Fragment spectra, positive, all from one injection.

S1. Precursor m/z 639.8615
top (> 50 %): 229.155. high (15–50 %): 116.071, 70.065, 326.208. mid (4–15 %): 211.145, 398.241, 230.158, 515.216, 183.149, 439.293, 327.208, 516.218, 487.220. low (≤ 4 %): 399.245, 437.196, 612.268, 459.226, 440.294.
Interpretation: Low-mass fragments fit 116.071 C5H10NO2+, 70.065 C4H8N+. No confident formula. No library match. Retention time: 33.5 min.

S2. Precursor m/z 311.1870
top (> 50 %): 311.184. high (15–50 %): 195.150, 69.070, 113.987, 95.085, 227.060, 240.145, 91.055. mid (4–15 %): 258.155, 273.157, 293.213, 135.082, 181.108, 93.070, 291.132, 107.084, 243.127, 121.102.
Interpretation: Low-mass fragments fit 121.102 C9H13+, 95.085 C7H11+, 93.070 C7H9+, 91.055 C7H7+, 69.070 C5H9+. No confident formula. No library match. Retention time: 33.7 min.

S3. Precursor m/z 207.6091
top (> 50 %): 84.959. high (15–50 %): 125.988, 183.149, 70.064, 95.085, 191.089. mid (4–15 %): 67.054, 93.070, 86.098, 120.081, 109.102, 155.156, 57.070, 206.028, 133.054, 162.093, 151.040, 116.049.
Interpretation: No confident formula. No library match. Retention time: 33.4 min.

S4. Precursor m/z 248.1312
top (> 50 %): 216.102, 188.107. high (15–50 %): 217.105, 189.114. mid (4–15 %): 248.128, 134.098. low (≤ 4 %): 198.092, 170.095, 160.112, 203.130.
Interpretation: Ion C14H18NO3+, likely [M+H]+ of C14H17NO3; structure open. Retention time: 33.4 min.
Annotated peaks: 248.128 = C14H18NO3+ precursor; 216.102 = C13H14NO2+; 188.107 = C12H14NO+

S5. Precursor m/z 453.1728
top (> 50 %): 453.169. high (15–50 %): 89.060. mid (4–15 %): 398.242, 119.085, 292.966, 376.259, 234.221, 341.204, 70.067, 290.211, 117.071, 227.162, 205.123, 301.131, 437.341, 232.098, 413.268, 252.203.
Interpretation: Low-mass fragments fit 89.060 C4H9O2+. No confident formula. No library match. Retention time: 33.5 min.

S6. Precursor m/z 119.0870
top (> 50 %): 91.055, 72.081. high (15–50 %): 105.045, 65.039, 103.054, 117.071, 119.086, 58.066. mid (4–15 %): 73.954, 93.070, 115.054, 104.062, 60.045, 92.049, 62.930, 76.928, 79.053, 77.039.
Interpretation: Ion formula probably C9H11+. Retention time: 33.6 min.

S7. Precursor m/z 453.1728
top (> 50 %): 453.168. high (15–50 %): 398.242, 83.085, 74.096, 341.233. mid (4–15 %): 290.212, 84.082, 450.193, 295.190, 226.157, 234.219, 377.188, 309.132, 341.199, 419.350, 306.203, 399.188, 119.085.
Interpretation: Low-mass fragments fit 83.085 C6H11+, 74.096 C4H12N+. No confident formula. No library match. Retention time: 33.5 min.

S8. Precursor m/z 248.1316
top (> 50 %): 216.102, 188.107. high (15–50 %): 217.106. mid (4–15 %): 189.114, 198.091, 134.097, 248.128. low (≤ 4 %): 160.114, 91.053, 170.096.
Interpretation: Ion C14H18NO3+, likely [M+H]+ of C14H17NO3; structure open. Retention time: 33.5 min.
Annotated peaks: 248.128 = C14H18NO3+ precursor; 216.102 = C13H14NO2+; 198.091 = C13H12NO+; 188.107 = C12H14NO+; 134.097 = C9H12N+

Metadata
MS platform: maXis
Preparation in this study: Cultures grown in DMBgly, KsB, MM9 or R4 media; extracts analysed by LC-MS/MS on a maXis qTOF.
Run type: medium control
Medium: MM9
Title: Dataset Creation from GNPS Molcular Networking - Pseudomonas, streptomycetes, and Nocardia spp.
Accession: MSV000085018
